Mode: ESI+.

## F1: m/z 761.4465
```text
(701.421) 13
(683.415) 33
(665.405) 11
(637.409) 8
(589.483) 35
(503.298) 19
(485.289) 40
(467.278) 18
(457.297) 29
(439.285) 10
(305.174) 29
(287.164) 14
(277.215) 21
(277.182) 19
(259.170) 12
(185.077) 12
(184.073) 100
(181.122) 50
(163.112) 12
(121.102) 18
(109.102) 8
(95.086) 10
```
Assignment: Low-mass fragments fit 163.112 C11H15O+, 109.102 C8H13+, 95.086 C7H11+. No formula scored well. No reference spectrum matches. RT 7.6 min.

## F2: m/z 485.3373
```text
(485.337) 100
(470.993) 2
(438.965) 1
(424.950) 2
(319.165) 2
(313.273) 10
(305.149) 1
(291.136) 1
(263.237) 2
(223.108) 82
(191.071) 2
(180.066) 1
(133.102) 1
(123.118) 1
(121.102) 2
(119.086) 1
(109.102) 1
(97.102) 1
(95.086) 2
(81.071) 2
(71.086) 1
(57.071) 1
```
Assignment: Tentative composition C29H45N2O4+. Confidence 0.58. RT 7.4 min.
Annotated peaks: 485.337 C29H45N2O4+ (precursor); 313.273 C19H37O3+; 223.108 C11H15N2O3+

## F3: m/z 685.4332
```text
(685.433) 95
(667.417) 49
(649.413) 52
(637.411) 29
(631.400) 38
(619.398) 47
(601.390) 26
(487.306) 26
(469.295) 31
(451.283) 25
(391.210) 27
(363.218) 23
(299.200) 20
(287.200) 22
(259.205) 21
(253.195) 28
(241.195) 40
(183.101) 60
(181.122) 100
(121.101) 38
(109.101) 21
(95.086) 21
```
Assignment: Mass differences fit 2 H2O to 649.413. Low-mass fragments fit 109.101 C8H13+, 95.086 C7H11+. Formula candidates: C40H61O9+ (score 0.14, explains 86%). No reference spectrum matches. RT 7.4 min.

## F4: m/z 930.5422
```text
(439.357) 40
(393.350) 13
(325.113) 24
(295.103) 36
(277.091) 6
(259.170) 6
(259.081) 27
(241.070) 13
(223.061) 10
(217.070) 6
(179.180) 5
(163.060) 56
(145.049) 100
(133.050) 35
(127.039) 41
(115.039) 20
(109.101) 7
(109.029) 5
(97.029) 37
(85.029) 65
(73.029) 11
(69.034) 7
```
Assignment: [M+NH4]+ of C47H76O17; a weak lead is CC1(C)CCC2(C(=O)O)CCC3(C)C(=CCC4C5(C)CCC(OC6OC(COC7OCC(O)C(O)C7O)C(O)C(O)C6OC6OC(CO)C(O)C(O)C6O)C(C)(C)C5CCC43C)C2C1 or something close to it. Confidence 0.52. RT 6.8 min.
Annotated peaks: 439.357 C30H47O2+; 325.113 C12H21O10+; 295.103 C11H19O9+; 277.091 C11H17O8+; 259.170 C17H23O2+; 259.081 C11H15O7+; 223.061 C11H11O5+; 179.180 C13H23+; 163.060 C6H11O5+; 145.049 C6H9O4+; 133.050 C5H9O4+; 127.039 C6H7O3+; 115.039 C5H7O3+; 109.101 C8H13+; 109.029 C6H5O2+; 97.029 C5H5O2+; 85.029 C4H5O2+; 73.029 C3H5O2+; 69.034 C4H5O+

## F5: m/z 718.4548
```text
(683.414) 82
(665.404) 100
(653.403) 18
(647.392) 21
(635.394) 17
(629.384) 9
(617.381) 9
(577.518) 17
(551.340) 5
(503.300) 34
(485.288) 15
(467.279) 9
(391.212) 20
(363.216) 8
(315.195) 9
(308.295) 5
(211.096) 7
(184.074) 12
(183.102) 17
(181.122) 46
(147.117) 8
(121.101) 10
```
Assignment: Low-mass fragments fit 147.117 C11H15+. No formula scored well. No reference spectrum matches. RT 7.4 min.

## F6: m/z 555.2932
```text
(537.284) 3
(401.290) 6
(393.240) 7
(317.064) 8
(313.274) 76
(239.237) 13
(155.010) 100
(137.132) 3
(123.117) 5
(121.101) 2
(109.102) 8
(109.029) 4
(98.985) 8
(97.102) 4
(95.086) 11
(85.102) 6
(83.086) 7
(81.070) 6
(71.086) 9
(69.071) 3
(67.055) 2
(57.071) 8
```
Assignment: Probably LPI 16:0, C25H49O12P, as [M+H-H2O]+. Confidence 0.72. RT 7.6 min.
Annotated peaks: 401.290 C22H41O6+; 393.240 C19H38O6P+; 317.064 C9H18O10P+; 313.274 C19H37O3+; 239.237 C16H31O+; 155.010 C3H8O5P+; 123.117 C9H15+; 109.102 C8H13+; 109.029 C6H5O2+; 98.985 H4O4P+; 97.102 C7H13+; 95.086 C7H11+; 85.102 C6H13+; 83.086 C6H11+; 81.070 C6H9+; 71.086 C5H11+; 57.071 C4H9+

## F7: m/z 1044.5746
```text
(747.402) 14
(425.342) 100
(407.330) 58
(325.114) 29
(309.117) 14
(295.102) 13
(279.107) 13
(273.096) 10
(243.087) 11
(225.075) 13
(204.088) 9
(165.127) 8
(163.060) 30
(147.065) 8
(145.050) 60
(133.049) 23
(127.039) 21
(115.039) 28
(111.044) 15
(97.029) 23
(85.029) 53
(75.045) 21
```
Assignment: C52H86NO20+; most likely C52H82O20 as [M+NH4]+. No structure assigned. Class: Prenol lipids. Confidence 0.83. RT 6.9 min.
Annotated peaks: 747.402 C33H63O18+; 425.342 C29H45O2+; 407.330 C29H43O+; 325.114 C12H21O10+; 309.117 C12H21O9+; 295.102 C11H19O9+; 279.107 C11H19O8+; 273.096 C12H17O7+; 243.087 C11H15O6+; 225.075 C11H13O5+; 204.088 C8H14NO5+; 165.127 C11H17O+; 163.060 C6H11O5+; 147.065 C6H11O4+; 145.050 C6H9O4+; 133.049 C5H9O4+; 127.039 C6H7O3+; 115.039 C5H7O3+; 111.044 C6H7O2+; 97.029 C5H5O2+; 85.029 C4H5O2+; 75.045 C3H7O2+

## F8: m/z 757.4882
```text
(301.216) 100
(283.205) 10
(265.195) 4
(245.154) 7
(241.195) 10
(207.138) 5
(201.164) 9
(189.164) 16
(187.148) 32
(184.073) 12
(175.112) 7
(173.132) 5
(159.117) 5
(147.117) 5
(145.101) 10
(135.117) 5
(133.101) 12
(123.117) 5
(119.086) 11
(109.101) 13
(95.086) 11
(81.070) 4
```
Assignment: Tentative composition C44H69O10+. Confidence 0.80. RT 7.5 min.
Annotated peaks: 301.216 C20H29O2+; 283.205 C20H27O+; 245.154 C16H21O2+; 241.195 C18H25+; 207.138 C13H19O2+; 201.164 C15H21+; 189.164 C14H21+; 187.148 C14H19+; 184.073 C9H12O4+•; 175.112 C12H15O+; 173.132 C13H17+; 159.117 C12H15+; 147.117 C11H15+; 145.101 C11H13+; 135.117 C10H15+; 133.101 C10H13+; 123.117 C9H15+; 119.086 C9H11+; 109.101 C8H13+; 95.086 C7H11+; 81.070 C6H9+

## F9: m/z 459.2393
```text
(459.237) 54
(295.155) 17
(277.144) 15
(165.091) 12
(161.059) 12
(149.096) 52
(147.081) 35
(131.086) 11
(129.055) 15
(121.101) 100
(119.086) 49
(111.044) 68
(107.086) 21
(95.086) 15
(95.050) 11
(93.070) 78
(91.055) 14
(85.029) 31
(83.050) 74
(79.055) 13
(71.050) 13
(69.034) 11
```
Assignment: Tentative composition C26H35O7+. Confidence 0.78. RT 7.0 min.
Annotated peaks: 459.237 C26H35O7+ (precursor); 295.155 C16H23O5+; 277.144 C16H21O4+; 165.091 C10H13O2+; 161.059 C10H9O2+; 149.096 C10H13O+; 147.081 C10H11O+; 131.086 C10H11+; 129.055 C6H9O3+; 119.086 C9H11+; 111.044 C6H7O2+; 107.086 C8H11+; 95.086 C7H11+; 95.050 C6H7O+; 93.070 C7H9+; 91.055 C7H7+; 85.029 C4H5O2+; 83.050 C5H7O+; 79.055 C6H7+; 71.050 C4H7O+; 69.034 C4H5O+

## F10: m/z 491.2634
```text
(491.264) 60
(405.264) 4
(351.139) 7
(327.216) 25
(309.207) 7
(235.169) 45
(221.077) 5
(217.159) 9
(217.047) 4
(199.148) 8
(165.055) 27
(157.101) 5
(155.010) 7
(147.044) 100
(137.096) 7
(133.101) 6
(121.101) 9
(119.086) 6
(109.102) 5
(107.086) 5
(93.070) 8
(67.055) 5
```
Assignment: Tentative composition C27H39O8+. A better scan would help confirm this. Confidence 0.75. RT 7.1 min.
Annotated peaks: 491.264 C27H39O8+ (precursor); 405.264 C24H37O5+; 327.216 C18H31O5+; 309.207 C18H29O4+; 235.169 C15H23O2+; 217.159 C15H21O+; 199.148 C15H19+; 165.055 C9H9O3+; 157.101 C12H13+; 147.044 C9H7O2+; 137.096 C9H13O+; 133.101 C10H13+; 119.086 C9H11+; 109.102 C8H13+; 107.086 C8H11+; 93.070 C7H9+; 67.055 C5H7+

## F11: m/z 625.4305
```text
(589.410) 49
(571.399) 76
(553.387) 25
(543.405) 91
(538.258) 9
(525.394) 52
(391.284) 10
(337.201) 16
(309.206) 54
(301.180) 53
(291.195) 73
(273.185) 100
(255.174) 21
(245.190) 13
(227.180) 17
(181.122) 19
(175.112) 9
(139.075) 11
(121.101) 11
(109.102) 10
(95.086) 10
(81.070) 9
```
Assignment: Tentative composition C35H61O9+. Confidence 0.59. RT 7.8 min.
Annotated peaks: 589.410 C35H57O7+; 571.399 C35H55O6+; 553.387 C35H53O5+; 543.405 C34H55O5+; 525.394 C34H53O4+; 391.284 C24H39O4+; 337.201 C19H29O5+; 309.206 C18H29O4+; 301.180 C19H25O3+; 291.195 C18H27O3+; 273.185 C18H25O2+; 255.174 C18H23O+; 245.190 C17H25O+; 227.180 C17H23+; 181.122 C11H17O2+; 175.112 C12H15O+; 139.075 C8H11O2+; 109.102 C8H13+; 95.086 C7H11+; 81.070 C6H9+

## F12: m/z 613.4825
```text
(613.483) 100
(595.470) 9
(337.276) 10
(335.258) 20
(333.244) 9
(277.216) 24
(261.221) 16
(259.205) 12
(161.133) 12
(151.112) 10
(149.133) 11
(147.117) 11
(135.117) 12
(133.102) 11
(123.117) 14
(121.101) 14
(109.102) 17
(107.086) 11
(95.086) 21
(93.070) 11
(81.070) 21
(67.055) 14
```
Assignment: Tentative composition C39H65O5+. RT 7.6 min.
Annotated peaks: 613.483 C39H65O5+ (precursor); 337.276 C21H37O3+; 335.258 C21H35O3+; 333.244 C21H33O3+; 277.216 C18H29O2+; 261.221 C18H29O+; 161.133 C12H17+; 151.112 C10H15O+; 149.133 C11H17+; 147.117 C11H15+; 135.117 C10H15+; 133.102 C10H13+; 123.117 C9H15+; 109.102 C8H13+; 107.086 C8H11+; 95.086 C7H11+; 93.070 C7H9+; 81.070 C6H9+; 67.055 C5H7+

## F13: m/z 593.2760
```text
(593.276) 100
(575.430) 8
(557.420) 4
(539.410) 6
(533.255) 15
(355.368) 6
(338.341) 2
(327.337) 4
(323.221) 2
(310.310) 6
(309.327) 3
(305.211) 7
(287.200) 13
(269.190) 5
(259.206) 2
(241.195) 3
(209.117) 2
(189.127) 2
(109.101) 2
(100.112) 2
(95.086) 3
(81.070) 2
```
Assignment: Mass differences fit C2H4O2 to 533.255. Low-mass fragments fit 109.101 C8H13+, 100.112 C6H14N+, 95.086 C7H11+, 81.070 C6H9+. No formula scored well. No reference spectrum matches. RT 7.9 min.

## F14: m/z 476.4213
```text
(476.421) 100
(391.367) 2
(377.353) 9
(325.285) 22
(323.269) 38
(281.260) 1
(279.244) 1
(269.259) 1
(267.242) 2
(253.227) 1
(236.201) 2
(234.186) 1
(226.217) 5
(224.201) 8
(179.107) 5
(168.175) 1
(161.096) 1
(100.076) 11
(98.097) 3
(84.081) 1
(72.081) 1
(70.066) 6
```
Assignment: Low-mass fragments fit 100.076 C5H10NO+, 98.097 C6H12N+, 70.066 C4H8N+. Commonly read as 70.066 (proline immonium), though other structures fit. Formula candidates: C29H54N3O2+ (score 0.46, explains 94%). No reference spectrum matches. RT 7.3 min.

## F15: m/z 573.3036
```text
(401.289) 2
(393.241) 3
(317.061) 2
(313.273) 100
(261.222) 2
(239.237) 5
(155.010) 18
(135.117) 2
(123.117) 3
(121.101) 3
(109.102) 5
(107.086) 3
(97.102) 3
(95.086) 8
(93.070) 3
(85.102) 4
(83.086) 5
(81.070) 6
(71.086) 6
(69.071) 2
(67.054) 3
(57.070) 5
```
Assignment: Probably LPI 16:0, C25H49O12P, as [M+H]+. Confidence 0.77. RT 7.5 min.
Annotated peaks: 313.273 C19H37O3+; 239.237 C16H31O+; 155.010 C3H8O5P+; 109.102 C8H13+; 95.086 C7H11+; 85.102 C6H13+; 83.086 C6H11+; 81.070 C6H9+; 71.086 C5H11+; 57.070 C4H9+

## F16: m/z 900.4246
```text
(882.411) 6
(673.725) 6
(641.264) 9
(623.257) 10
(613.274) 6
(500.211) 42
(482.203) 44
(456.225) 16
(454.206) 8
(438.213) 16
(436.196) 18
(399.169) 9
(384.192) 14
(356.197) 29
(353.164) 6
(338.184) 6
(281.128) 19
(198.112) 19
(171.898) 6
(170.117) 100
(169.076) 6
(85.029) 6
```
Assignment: Low-mass fragments fit 85.029 C4H5O2+. No formula scored well. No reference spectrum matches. RT 7.0 min.

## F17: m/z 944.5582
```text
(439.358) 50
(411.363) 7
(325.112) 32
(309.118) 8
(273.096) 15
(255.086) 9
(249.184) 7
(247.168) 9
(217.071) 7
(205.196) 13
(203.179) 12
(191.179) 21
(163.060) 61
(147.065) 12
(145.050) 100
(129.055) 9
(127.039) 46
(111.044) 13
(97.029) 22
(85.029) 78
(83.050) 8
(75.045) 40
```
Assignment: [M+NH4]+ of C48H78O17; a weak lead is CC1OC(OC2C(OC3C(O)C(CO)OC(OC4CCC5(C)C(CCC6(C)C5CC=C5C7CC(C)(C)CCC7(C(=O)O)CCC56C)C4(C)C)C3O)OC(CO)C(O)C2O)C(O)C(O)C1O or something close to it. Confidence 0.52. RT 7.1 min.
Annotated peaks: 439.358 C30H47O2+; 411.363 C29H47O+; 325.112 C12H21O10+; 309.118 C12H21O9+; 273.096 C12H17O7+; 255.086 C12H15O6+; 217.071 C9H13O6+; 205.196 C15H25+; 203.179 C15H23+; 191.179 C14H23+; 163.060 C6H11O5+; 147.065 C6H11O4+; 145.050 C6H9O4+; 129.055 C6H9O3+; 127.039 C6H7O3+; 111.044 C6H7O2+; 97.029 C5H5O2+; 85.029 C4H5O2+; 83.050 C5H7O+; 75.045 C3H7O2+

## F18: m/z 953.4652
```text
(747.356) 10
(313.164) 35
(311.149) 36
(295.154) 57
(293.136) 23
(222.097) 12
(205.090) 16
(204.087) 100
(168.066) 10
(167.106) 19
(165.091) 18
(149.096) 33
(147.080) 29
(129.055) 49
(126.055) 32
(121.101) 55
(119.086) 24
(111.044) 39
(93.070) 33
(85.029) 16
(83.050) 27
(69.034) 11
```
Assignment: Low-mass fragments fit 126.055 C6H8NO2+, 119.086 C9H11+, 93.070 C7H9+, 85.029 C4H5O2+, 83.050 C5H7O+, 69.034 C4H5O+. No formula scored well. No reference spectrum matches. RT 6.8 min.

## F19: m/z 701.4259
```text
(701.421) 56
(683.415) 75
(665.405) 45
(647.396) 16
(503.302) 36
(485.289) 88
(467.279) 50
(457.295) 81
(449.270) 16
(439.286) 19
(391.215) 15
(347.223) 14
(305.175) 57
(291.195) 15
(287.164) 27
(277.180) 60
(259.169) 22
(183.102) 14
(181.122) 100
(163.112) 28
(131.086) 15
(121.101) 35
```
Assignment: Mass differences fit H2O to 683.415, 2 H2O to 665.405, 3 H2O to 647.396. Formula candidates: C40H61O10+ (score 0.83, explains 100%). If right, neutral C40H60O10, [M+H]+. Assuming C40H61O10+: main product ions: 683.415 C40H59O9+, 665.405 C40H57O8+, 647.396 C40H55O7+, 503.302 C29H43O7+, 485.289 C29H41O6+, 467.279 C29H39O5+, 457.295 C28H41O5+, 449.270 C29H37O4+, 439.286 C28H39O4+, 391.215 C22H31O6+, 347.223 C21H31O4+, 305.175 C18H25O4+, 291.195 C18H27O3+, 287.164 C18H23O3+, 277.180 C17H25O3+, 259.169 C17H23O2+, 183.102 C10H15O3+, 181.122 C11H17O2+, 163.112 C11H15O+, 131.086 C10H11+. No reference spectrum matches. RT 7.6 min.

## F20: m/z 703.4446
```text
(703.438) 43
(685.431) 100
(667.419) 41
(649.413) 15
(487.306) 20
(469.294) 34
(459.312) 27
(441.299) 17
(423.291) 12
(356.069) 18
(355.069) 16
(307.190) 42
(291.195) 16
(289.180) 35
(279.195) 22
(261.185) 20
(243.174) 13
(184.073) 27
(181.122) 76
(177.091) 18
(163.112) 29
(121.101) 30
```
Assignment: Mass differences fit 3 H2O to 649.413. Formula candidates: C40H63O10+ (score 0.50, explains 100%). If right, neutral C40H62O10, [M+H]+. Assuming C40H63O10+: fragments: 685.431 C40H61O9+, 667.419 C40H59O8+, 649.413 C40H57O7+, 487.306 C29H43O6+, 469.294 C29H41O5+, 459.312 C28H43O5+, 441.299 C28H41O4+, 423.291 C28H39O3+, 355.069 C15H15O10+, 307.190 C18H27O4+, 291.195 C18H27O3+, 289.180 C18H25O3+, 279.195 C17H27O3+, 261.185 C17H25O2+, 243.174 C17H23O+, 181.122 C11H17O2+, 177.091 C11H13O2+, 163.112 C11H15O+. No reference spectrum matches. RT 7.6 min.

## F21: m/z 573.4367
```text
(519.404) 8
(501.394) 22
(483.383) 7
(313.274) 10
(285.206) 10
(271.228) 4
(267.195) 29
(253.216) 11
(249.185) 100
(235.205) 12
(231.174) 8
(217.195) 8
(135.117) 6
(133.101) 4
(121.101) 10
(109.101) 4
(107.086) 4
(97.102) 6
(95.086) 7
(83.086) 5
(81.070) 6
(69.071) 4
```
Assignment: Formula candidates: C32H61O8+ (score 0.81, explains 100%). If right, neutral C32H60O8, [M+H]+. Assuming C32H61O8+: fragment formulas: 519.404 C32H55O5+, 501.394 C32H53O4+, 483.383 C32H51O3+, 313.274 C19H37O3+, 285.206 C16H29O4+, 267.195 C16H27O3+, 253.216 C16H29O2+, 249.185 C16H25O2+, 235.205 C16H27O+, 231.174 C16H23O+, 217.195 C16H25+, 135.117 C10H15+, 133.101 C10H13+, 97.102 C7H13+, 95.086 C7H11+, 83.086 C6H11+, 81.070 C6H9+. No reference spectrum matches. RT 7.9 min.

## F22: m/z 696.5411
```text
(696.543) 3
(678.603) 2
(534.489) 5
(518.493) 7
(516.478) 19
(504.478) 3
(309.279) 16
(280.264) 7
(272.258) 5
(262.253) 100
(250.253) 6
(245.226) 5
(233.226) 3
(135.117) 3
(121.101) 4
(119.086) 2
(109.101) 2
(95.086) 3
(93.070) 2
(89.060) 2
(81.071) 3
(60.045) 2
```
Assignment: C40H74NO8+; most likely C40H73NO8 as [M+H]+. No structure assigned. Class: Sphingolipids. Confidence 0.90. RT 7.9 min.
Annotated peaks: 696.543 C40H74NO8+ (precursor); 534.489 C34H64NO3+; 518.493 C34H64NO2+; 516.478 C34H62NO2+; 309.279 C20H37O2+; 280.264 C18H34NO+; 272.258 C16H34NO2+; 262.253 C18H32N+; 250.253 C17H32N+; 245.226 C18H29+

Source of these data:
Organism: Acacia paradoxa
MS platform: Orbitrap Fusion
Setting: botanical garden, adult live plants
Project: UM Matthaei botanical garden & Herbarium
Keywords: Plant peptides
Repository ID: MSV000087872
